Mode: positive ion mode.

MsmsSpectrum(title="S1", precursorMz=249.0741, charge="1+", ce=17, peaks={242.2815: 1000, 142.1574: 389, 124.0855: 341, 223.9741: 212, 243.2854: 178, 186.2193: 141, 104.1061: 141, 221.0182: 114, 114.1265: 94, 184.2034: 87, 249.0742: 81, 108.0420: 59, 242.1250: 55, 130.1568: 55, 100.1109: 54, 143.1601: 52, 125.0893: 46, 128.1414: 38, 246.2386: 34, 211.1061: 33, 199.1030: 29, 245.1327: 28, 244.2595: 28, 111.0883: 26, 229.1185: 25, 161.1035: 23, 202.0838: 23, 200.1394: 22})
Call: Low-mass fragments fit 124.0855 C6H10N3+, 104.1061 C5H14NO+, 100.1109 C6H14N+. Retention time: 152 s.

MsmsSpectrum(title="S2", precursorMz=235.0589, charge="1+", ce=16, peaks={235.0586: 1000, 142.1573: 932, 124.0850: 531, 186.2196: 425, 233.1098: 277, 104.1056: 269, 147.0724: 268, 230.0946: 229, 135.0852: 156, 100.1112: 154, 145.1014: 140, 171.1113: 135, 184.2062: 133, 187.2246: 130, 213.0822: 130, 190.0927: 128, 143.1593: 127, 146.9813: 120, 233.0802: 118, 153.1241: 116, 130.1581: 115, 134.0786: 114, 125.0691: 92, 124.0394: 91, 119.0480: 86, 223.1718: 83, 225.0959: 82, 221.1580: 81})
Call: Low-mass fragments fit 124.0850 C6H10N3+. Retention time: 156 s.

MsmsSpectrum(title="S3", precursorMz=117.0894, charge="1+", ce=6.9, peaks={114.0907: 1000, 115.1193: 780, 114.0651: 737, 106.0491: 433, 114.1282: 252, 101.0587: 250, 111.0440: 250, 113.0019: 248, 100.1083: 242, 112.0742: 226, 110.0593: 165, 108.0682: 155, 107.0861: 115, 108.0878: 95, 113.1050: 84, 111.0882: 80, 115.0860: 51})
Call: Unknown. Retention time: 156 s.

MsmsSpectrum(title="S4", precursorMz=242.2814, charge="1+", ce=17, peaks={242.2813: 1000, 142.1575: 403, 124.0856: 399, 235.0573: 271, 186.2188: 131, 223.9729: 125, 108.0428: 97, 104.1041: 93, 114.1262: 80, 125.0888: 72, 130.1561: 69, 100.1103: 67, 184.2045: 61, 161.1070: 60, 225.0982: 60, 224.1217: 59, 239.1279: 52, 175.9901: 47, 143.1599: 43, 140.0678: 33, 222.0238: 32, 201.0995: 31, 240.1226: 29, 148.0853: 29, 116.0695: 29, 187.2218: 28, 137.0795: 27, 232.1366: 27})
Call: Tentative composition C16H36N+. Retention time: 156 s.

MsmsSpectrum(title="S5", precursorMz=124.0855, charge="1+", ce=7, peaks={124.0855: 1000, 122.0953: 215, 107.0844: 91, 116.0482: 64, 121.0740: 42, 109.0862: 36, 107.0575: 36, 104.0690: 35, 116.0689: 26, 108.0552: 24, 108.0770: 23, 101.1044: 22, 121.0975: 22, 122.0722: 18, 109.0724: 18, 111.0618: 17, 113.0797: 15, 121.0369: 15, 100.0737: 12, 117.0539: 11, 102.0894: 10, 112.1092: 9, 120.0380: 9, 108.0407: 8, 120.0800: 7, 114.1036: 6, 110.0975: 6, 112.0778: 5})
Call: Low-mass fragments fit 107.0844 C8H11+. Retention time: 157 s.

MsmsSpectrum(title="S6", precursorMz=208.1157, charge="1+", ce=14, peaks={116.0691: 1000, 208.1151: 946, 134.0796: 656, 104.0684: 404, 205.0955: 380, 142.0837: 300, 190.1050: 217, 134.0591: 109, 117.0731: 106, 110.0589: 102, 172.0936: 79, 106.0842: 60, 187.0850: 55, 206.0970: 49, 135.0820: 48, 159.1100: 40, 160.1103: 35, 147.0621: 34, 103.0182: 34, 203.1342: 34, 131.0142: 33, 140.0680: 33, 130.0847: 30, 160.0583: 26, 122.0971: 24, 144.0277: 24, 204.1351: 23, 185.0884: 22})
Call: Tentative composition C8H18NO5+. This spectrum alone may not be enough to confirm it. Retention time: 159 s.
Peak formulas, by exact mass: 208.1151: C8H18NO5+ (precursor); 190.1050: C8H16NO4+ loss of H2O; 134.0796: C5H12NO3+ loss of C3H6O2; 116.0691: C5H10NO2+ loss of C3H8O3; 110.0589: C6H8NO+ loss of C2H10O4

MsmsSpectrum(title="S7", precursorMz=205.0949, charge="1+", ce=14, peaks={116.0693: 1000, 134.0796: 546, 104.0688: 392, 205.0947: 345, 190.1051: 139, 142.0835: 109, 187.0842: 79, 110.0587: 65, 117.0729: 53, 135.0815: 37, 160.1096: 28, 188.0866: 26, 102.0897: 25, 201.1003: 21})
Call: Low-mass fragments fit 116.0693 C5H10NO2+, 104.0688 C4H10NO2+. Retention time: 159 s.

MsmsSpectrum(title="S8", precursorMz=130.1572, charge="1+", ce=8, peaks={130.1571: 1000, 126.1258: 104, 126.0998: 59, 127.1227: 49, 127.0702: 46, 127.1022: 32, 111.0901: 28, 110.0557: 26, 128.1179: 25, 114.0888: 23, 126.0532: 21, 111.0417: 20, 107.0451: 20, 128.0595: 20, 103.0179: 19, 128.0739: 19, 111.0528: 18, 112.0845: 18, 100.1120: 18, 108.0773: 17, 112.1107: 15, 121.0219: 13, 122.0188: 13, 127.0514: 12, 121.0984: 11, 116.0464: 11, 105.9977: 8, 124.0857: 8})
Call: Low-mass fragments fit 100.1120 C6H14N+. Retention time: 160 s.

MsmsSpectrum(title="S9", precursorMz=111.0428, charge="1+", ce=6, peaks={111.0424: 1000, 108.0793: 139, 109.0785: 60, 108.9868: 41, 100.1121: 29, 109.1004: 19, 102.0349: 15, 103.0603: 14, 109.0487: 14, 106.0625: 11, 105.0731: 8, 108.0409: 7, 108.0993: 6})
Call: No confident match or formula. Retention time: 160 s.

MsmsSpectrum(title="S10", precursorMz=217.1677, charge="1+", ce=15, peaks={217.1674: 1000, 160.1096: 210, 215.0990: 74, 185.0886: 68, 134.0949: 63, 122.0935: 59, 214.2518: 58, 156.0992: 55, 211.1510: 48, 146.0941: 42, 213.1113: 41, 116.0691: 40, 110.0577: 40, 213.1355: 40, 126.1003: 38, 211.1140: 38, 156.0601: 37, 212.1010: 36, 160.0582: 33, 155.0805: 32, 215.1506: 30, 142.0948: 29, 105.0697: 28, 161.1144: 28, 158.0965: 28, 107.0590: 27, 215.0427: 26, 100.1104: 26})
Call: Low-mass fragments fit 134.0949 C9H12N+, 107.0590 C6H7N2+, 100.1104 C6H14N+. Retention time: 160 s.

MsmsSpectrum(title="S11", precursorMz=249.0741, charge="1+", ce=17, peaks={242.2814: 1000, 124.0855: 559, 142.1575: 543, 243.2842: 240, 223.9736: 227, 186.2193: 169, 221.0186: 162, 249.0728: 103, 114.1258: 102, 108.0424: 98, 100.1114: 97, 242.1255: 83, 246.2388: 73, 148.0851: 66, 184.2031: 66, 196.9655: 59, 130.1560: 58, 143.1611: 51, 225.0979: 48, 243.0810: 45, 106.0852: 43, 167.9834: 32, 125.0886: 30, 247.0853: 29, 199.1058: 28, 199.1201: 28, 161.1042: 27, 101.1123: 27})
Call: Low-mass fragments fit 124.0855 C6H10N3+, 100.1114 C6H14N+. Retention time: 161 s.

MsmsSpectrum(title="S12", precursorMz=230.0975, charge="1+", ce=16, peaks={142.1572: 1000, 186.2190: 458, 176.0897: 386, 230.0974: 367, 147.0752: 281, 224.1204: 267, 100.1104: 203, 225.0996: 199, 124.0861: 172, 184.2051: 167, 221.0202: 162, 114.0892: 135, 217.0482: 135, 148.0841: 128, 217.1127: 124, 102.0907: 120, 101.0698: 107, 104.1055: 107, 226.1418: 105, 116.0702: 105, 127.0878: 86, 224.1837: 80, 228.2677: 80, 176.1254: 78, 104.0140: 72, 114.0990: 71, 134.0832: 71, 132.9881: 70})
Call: Low-mass fragments fit 104.1055 C5H14NO+, 102.0907 C5H12NO+, 100.1104 C6H14N+. Retention time: 162 s.

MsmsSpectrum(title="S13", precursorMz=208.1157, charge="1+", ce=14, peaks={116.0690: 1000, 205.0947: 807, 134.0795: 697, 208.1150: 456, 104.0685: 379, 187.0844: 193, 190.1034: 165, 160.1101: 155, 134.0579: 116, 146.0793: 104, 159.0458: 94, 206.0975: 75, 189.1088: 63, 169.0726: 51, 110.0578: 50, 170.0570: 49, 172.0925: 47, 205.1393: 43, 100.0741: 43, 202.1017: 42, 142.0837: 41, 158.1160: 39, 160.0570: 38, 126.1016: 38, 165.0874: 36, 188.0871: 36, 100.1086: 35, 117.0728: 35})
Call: Low-mass fragments fit 146.0793 C6H12NO3+, 134.0795 C5H12NO3+, 116.0690 C5H10NO2+. Retention time: 169 s.

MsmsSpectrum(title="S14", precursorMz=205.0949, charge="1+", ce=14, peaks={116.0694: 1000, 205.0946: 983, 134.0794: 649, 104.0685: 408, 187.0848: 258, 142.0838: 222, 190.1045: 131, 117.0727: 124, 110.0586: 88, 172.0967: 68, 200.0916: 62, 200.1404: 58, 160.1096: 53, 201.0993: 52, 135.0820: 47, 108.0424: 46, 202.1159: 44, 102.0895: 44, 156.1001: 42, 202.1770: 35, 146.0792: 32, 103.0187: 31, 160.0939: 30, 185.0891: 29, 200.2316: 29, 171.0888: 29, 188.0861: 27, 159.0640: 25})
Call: Precursor loses H2O to 187.0848. Low-mass fragments fit 116.0694 C5H10NO2+. Retention time: 169 s.

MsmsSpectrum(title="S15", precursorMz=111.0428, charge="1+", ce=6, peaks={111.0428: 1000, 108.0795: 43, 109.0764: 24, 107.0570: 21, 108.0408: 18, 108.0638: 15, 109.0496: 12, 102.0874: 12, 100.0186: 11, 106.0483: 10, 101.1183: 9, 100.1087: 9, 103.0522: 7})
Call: Tentative composition C6H7O2+. Possibly formed in the source. Retention time: 169 s.

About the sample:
Species: Homo sapiens
Mass spectrometer: Agilent 6550 QTOF
This injection: material: follicular fluid; method: HILIC positive mode; sample source: Follicular fluid; fertility status: Control
Data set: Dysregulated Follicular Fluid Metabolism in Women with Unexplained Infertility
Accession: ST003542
